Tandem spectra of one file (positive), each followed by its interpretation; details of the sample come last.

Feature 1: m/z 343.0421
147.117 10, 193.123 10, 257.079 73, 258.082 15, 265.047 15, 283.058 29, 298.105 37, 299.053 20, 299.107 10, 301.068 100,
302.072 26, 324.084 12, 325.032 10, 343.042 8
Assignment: C15H12NaO8+; most likely C15H12O8 as [M+Na]+. No structure assigned. Much of the strong signal is not assigned to this ion. It comes off at 210 s.

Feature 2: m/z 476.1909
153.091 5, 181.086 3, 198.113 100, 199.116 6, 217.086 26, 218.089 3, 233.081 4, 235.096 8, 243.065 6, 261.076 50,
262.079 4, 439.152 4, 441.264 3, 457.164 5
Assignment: Ion formula probably C24H30NO9+. (p = 0.56). It comes off at 210 s.
Fragment ions: m/z 153.091 C9H13O2+ | m/z 198.113 C10H16NO3+ | m/z 217.086 C13H13O3+ | m/z 233.081 C13H13O4+ | m/z 235.096 C13H15O4+ | m/z 243.065 C14H11O4+ | m/z 261.076 C14H13O5+

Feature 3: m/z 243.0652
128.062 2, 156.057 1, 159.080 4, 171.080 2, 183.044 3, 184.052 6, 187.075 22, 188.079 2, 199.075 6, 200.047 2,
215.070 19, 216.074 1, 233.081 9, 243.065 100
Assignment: C14H11O4+; most likely C14H10O4 as [M+H]+. No structure assigned. (p = 0.90). It comes off at 209 s.
Fragment ions: m/z 159.080 C11H11O+ (C3O3 lost) | m/z 171.080 C12H11O+ (C2O3 lost) | m/z 183.044 C12H7O2+ (C2H4O2 lost) | m/z 184.052 C12H8O2+• | m/z 187.075 C12H11O2+ (C2O2 lost) | m/z 199.075 C13H11O2+ (CO2 lost) | m/z 215.070 C13H11O3+ (CO lost) | m/z 243.065 C14H11O4+ (precursor)

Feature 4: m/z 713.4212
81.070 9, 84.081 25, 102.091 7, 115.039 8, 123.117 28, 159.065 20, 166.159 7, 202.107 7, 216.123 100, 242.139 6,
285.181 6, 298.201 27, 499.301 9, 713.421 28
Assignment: Ion formula probably C36H61N2O12+. (p = 0.67). It comes off at 206 s.
Fragment ions: m/z 81.070 C6H9+ | m/z 84.081 C5H10N+ | m/z 102.091 C5H12NO+ | m/z 115.039 C5H7O3+ | m/z 123.117 C9H15+ | m/z 159.065 C7H11O4+ | m/z 166.159 C11H20N+ | m/z 202.107 C9H16NO4+ | m/z 216.123 C10H18NO4+ | m/z 242.139 C12H20NO4+ | m/z 285.181 C14H25N2O4+ | m/z 298.201 C16H28NO4+ | m/z 499.301 C25H43N2O8+ | m/z 713.421 C36H61N2O12+ (precursor)

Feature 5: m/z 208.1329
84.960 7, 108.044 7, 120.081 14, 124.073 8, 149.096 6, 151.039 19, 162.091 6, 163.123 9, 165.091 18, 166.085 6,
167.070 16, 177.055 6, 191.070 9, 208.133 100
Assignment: Ion formula probably C12H18NO2+. (p = 0.52). It comes off at 198 s.
Fragment ions: m/z 108.044 C6H6NO+ | m/z 120.081 C8H10N+ (C4H8O2 lost) | m/z 149.096 C10H13O+ (C2H5NO lost) | m/z 162.091 C10H12NO+ (C2H6O lost) | m/z 165.091 C10H13O2+ (C2H5N lost) | m/z 166.085 C9H12NO2+ (C3H6 lost) | m/z 208.133 C12H18NO2+ (precursor)

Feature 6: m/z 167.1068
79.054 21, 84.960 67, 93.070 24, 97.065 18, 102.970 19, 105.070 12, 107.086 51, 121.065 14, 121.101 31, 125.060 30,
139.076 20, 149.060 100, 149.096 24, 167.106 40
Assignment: C10H15O2+; most likely C10H14O2 as [M+H]+. No structure assigned. (p = 0.74). It comes off at 202 s.
Fragment ions: m/z 79.054 C6H7+ (C4H8O2 lost) | m/z 93.070 C7H9+ (C3H6O2 lost) | m/z 97.065 C6H9O+ (C4H6O lost) | m/z 105.070 C8H9+ (C2H6O2 lost) | m/z 107.086 C8H11+ (C2H4O2 lost) | m/z 121.065 C8H9O+ (C2H6O lost) | m/z 121.101 C9H13+ (CH2O2 lost) | m/z 125.060 C7H9O2+ (C3H6 lost) | m/z 139.076 C8H11O2+ (C2H4 lost) | m/z 149.096 C10H13O+ (H2O lost) | m/z 167.106 C10H15O2+ (precursor)

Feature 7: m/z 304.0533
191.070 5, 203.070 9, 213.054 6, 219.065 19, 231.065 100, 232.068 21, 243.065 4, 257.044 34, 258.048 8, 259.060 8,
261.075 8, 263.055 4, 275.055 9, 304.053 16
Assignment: Ion formula probably C15H11O7+. What was isolated is the M+1 isotope of that ion. (p = 0.78). It comes off at 210 s.

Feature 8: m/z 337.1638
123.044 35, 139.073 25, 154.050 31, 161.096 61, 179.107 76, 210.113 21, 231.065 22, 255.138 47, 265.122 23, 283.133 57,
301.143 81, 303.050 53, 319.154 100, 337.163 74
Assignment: Ion formula probably C18H25O6+. (p = 0.56). It comes off at 207 s.
Fragment ions: m/z 123.044 C7H7O2+ | m/z 161.096 C11H13O+ | m/z 179.107 C11H15O2+ | m/z 255.138 C17H19O2+ (CH6O4 lost) | m/z 265.122 C18H17O2+ (H8O4 lost) | m/z 283.133 C18H19O3+ (3 H2O lost) | m/z 301.143 C18H21O4+ (2 H2O lost) | m/z 319.154 C18H23O5+ (H2O lost) | m/z 337.163 C18H25O6+ (precursor)

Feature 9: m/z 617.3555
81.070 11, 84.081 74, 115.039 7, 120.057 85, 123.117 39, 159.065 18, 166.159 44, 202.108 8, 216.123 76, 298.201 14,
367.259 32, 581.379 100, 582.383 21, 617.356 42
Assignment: Neutral losses: HCl to 581.379. Low-mass fragments fit 166.159 C11H20N+, 159.065 C7H11O4+, 123.117 C9H15+, 115.039 C5H7O3+, 84.081 C5H10N+, 81.070 C6H9+. No confident formula. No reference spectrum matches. It comes off at 204 s.

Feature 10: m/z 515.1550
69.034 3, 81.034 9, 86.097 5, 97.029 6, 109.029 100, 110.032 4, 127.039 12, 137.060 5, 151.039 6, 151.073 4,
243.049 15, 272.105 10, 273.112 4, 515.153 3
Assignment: Low-mass fragments fit 137.060 C8H9O2+, 127.039 C6H7O3+, 109.029 C6H5O2+, 97.029 C5H5O2+, 81.034 C5H5O+. No confident formula. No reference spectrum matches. It comes off at 203 s.

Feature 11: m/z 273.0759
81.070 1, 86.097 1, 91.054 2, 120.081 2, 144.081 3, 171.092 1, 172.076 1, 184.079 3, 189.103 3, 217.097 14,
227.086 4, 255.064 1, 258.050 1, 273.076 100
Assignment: Low-mass fragments fit 120.081 C8H10N+, 91.054 C7H7+, 86.097 C5H12N+. No confident formula. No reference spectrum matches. It comes off at 202 s.

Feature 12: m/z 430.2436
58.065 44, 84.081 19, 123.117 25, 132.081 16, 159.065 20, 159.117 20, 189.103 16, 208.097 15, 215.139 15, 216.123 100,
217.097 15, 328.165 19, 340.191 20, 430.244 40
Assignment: [M+H]+ of C21H35NO8, probably COC(=O)CCC(=O)OCCN1C(C)(C)CC(OC(=O)CCC(=O)OC)CC1(C)C. This scan alone may not settle the call. (p = 0.71). It comes off at 208 s.
Candidates for C21H35NO8 [M+H]+, with the chance of each: COC(=O)CCC(=O)OCCN1C(C)(C)CC(OC(=O)CCC(=O)OC)CC1(C)C (0.71) | not listed (0.29)
Fragment ions: m/z 58.065 C3H8N+ | m/z 84.081 C5H10N+ tetrahydropyridinium (piperidine type) | m/z 123.117 C9H15+ | m/z 132.081 C9H10N+ | m/z 159.065 C7H11O4+ | m/z 159.117 C12H15+ | m/z 208.097 C11H14NO3+ | m/z 216.123 C10H18NO4+ | m/z 340.191 C21H26NO3+ (H10O5 lost) | m/z 430.244 C21H36NO8+ (precursor)

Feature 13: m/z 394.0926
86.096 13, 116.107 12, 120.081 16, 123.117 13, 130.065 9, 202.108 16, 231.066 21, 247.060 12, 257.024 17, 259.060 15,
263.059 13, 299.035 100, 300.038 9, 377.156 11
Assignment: C15H22Cl2N3O5+; most likely C15H18Cl2N2O5 as [M+NH4]+. No structure assigned. This scan alone may not settle the call. (p = 0.75). It comes off at 198 s.
Candidates for C15H18Cl2N2O5 [M+NH4]+, with the chance of each: CC(=O)Nc1ccc(C(O)C(COC(C)=O)NC(=O)C(Cl)Cl)cc1 (in silico) (0.14) | not listed (0.86)
Fragment ions: m/z 86.096 C5H12N+ | m/z 116.107 C6H14NO+ | m/z 120.081 C8H10N+ | m/z 123.117 C9H15+ | m/z 130.065 C9H8N+ | m/z 202.108 C9H16NO4+ | m/z 231.066 C7H17Cl2N2O2+ | m/z 247.060 C7H17Cl2N2O3+ | m/z 257.024 C11H11Cl2N2O+ | m/z 259.060 C8H17Cl2N2O3+ | m/z 263.059 C13H12ClN2O2+ | m/z 299.035 C13H13Cl2N2O2+ (C2H9NO3 lost)

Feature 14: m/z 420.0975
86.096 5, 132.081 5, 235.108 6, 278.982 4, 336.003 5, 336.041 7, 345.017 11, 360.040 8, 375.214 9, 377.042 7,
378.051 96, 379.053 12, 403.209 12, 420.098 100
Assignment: Neutral losses: C3H6 to 378.051. Low-mass fragments fit 132.081 C9H10N+, 86.096 C5H12N+. No confident formula. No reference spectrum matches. It comes off at 205 s.

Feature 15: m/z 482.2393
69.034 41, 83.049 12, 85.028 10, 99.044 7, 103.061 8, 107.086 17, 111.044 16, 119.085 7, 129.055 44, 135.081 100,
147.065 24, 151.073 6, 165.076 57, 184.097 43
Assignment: Candidate ion formulas, none certain: C24H36NO9+ 0.53. The first would be C24H32O9 as [M+NH4]+. Under C24H36NO9+: assigned ions: 184.097 C9H14NO3+, 165.076 C6H13O5+, 147.065 C6H11O4+, 135.081 C9H11O+, 129.055 C6H9O3+, 119.085 C9H11+, 111.044 C6H7O2+, 107.086 C8H11+, 99.044 C5H7O2+, 85.028 C4H5O2+, 83.049 C5H7O+, 69.034 C4H5O+. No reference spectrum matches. It comes off at 200 s.

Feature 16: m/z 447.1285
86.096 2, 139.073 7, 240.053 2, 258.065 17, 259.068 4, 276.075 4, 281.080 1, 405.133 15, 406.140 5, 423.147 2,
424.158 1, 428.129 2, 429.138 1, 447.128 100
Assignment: Low-mass fragments fit 86.096 C5H12N+. No confident formula. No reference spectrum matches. It comes off at 200 s.

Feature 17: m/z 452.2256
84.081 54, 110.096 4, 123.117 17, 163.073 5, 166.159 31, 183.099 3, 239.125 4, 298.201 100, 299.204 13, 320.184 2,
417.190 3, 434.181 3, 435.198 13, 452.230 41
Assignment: Tentatively COC(=O)CCC(=O)OCCN1C(C)(C)CC(OC(=O)CCC(=O)OC)CC1(C)C (C21H35NO8, [M+Na]+). (p = 0.51). It comes off at 203 s.
Candidates for C21H35NO8 [M+Na]+, with the chance of each: COC(=O)CCC(=O)OCCN1C(C)(C)CC(OC(=O)CCC(=O)OC)CC1(C)C (0.51) | not listed (0.49)
Fragment ions: m/z 84.081 C5H10N+ | m/z 123.117 C9H15+ | m/z 163.073 C8H12NaO2+ | m/z 166.159 C11H20N+ | m/z 239.125 C11H20NaO4+ | m/z 298.201 C16H28NO4+ | m/z 452.230 C21H35NNaO8+ (precursor)

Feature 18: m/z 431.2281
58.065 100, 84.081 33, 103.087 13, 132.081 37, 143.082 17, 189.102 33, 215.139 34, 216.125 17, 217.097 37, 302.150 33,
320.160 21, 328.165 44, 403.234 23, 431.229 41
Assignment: Ion formula probably C22H31N4O5+. (p = 0.56). It comes off at 209 s.
Fragment ions: m/z 58.065 C3H8N+ | m/z 84.081 C5H10N+ | m/z 103.087 C4H11N2O+ | m/z 132.081 C9H10N+ | m/z 143.082 C6H11N2O2+ | m/z 189.102 C11H13N2O+ | m/z 215.139 C10H19N2O3+ | m/z 216.125 C13H16N2O+• | m/z 217.097 C12H13N2O2+ | m/z 302.150 C16H20N3O3+ | m/z 320.160 C16H22N3O4+ | m/z 328.165 C18H22N3O3+ | m/z 403.234 C21H31N4O4+ (CO lost) | m/z 431.229 C22H31N4O5+ (precursor)

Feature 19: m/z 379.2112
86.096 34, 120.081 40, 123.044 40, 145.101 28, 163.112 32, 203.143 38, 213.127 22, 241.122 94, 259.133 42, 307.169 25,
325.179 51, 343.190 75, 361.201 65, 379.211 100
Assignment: Neutral losses: H2O to 361.201, 2 H2O to 343.190, 3 H2O to 325.179. Low-mass fragments fit 163.112 C11H15O+, 145.101 C11H13+, 123.044 C7H7O2+, 120.081 C8H10N+, 86.096 C5H12N+. No confident formula. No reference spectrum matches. It comes off at 204 s.

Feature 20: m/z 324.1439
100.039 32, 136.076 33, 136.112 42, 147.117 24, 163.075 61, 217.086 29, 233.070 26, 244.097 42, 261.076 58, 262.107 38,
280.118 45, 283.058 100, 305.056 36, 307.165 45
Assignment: Likely metal adduct ion. (p = 0.63). It comes off at 208 s.

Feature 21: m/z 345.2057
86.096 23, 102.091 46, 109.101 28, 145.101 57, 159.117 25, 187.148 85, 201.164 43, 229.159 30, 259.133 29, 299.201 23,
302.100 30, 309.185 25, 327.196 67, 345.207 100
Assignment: Neutral losses: H2O to 327.196, 2 H2O to 309.185, CH2O2 to 299.201. Low-mass fragments fit 159.117 C12H15+, 145.101 C11H13+, 109.101 C8H13+, 102.091 C5H12NO+, 86.096 C5H12N+. No confident formula. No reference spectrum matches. It comes off at 207 s.

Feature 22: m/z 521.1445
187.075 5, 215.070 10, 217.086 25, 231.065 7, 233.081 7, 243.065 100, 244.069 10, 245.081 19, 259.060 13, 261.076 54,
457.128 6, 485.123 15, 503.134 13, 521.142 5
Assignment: Ion formula probably C28H25O10+. (p = 0.81). It comes off at 209 s.
Fragment ions: m/z 187.075 C12H11O2+ | m/z 215.070 C13H11O3+ | m/z 217.086 C13H13O3+ | m/z 231.065 C13H11O4+ | m/z 233.081 C13H13O4+ | m/z 243.065 C14H11O4+ | m/z 245.081 C14H13O4+ | m/z 259.060 C14H11O5+ | m/z 261.076 C14H13O5+ | m/z 457.128 C27H21O7+ (CH2O2 + H2O lost) | m/z 485.123 C28H21O8+ (2 H2O lost) | m/z 503.134 C28H23O9+ (H2O lost) | m/z 521.142 C28H25O10+ (precursor)

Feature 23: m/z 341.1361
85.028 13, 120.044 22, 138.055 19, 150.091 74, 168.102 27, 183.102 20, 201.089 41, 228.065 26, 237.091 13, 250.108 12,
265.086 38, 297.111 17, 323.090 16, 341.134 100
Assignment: Low-mass fragments fit 150.091 C9H12NO+, 138.055 C7H8NO2+, 85.028 C4H5O2+. No confident formula. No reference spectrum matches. It comes off at 199 s.

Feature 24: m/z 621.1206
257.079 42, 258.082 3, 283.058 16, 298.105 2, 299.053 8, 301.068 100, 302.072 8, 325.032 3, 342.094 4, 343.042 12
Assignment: Ion formula probably C29H26NaO14+. This ion alone may not settle the call. (p = 0.71). It comes off at 210 s.
Fragment ions: m/z 257.079 C13H14NaO4+ | m/z 283.058 C14H12NaO5+ | m/z 299.053 C14H12NaO6+ | m/z 301.068 C14H14NaO6+ | m/z 343.042 C15H12NaO8+

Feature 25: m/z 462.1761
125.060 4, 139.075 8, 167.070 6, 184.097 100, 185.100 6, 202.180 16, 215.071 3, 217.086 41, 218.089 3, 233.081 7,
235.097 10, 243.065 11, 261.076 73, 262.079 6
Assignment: C23H28NO9+; most likely C23H27NO9 as [M+H]+. No structure assigned. (p = 0.81). It comes off at 208 s.
Fragment ions: m/z 125.060 C7H9O2+ | m/z 139.075 C8H11O2+ | m/z 167.070 C9H11O3+ | m/z 184.097 C9H14NO3+ | m/z 217.086 C13H13O3+ | m/z 233.081 C13H13O4+ | m/z 235.097 C13H15O4+ | m/z 243.065 C14H11O4+ | m/z 261.076 C14H13O5+

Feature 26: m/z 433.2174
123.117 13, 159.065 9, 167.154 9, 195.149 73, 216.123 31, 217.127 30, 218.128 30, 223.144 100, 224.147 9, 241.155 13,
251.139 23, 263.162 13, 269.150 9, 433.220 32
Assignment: Low-mass fragments fit 167.154 C10H19N2+, 159.065 C7H11O4+, 123.117 C9H15+. No confident formula. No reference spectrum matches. It comes off at 200 s.

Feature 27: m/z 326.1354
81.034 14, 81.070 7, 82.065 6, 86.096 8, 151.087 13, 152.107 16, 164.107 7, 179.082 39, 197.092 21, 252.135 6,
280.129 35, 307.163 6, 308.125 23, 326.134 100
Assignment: C14H20N3O6+; most likely C14H19N3O6 as [M+H]+. No structure assigned. (p = 0.79). It comes off at 202 s.
Fragment ions: m/z 81.034 C5H5O+ | m/z 81.070 C6H9+ | m/z 82.065 C5H8N+ | m/z 86.096 C5H12N+ | m/z 151.087 C8H11N2O+ | m/z 152.107 C9H14NO+ | m/z 164.107 C10H14NO+ | m/z 179.082 C9H11N2O2+ | m/z 197.092 C9H13N2O3+ | m/z 252.135 C12H18N3O3+ (C2H2O3 lost) | m/z 280.129 C13H18N3O4+ (CH2O2 lost) | m/z 308.125 C14H18N3O5+ (H2O lost) | m/z 326.134 C14H20N3O6+ (precursor)

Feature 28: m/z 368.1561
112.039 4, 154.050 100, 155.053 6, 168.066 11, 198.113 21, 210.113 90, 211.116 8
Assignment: Low-mass fragments fit 168.066 C8H10NO3+, 154.050 C7H8NO3+. No confident formula. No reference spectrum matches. It comes off at 209 s.

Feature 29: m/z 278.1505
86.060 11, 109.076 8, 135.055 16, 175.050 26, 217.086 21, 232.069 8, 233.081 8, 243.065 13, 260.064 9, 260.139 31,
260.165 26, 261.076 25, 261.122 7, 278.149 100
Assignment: Neutral losses: H2O to 260.139. Low-mass fragments fit 109.076 C6H9N2+, 86.060 C4H8NO+. No confident formula. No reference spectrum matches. It comes off at 205 s.

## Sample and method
Sample origin: Alternaria
MS platform: Q Exactive
Preparation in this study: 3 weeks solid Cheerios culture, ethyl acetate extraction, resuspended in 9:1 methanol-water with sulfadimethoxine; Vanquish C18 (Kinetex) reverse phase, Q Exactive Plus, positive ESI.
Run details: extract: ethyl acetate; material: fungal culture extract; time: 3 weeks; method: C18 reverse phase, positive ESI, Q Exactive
Title: Chemical and Genetic Fungal Diversity
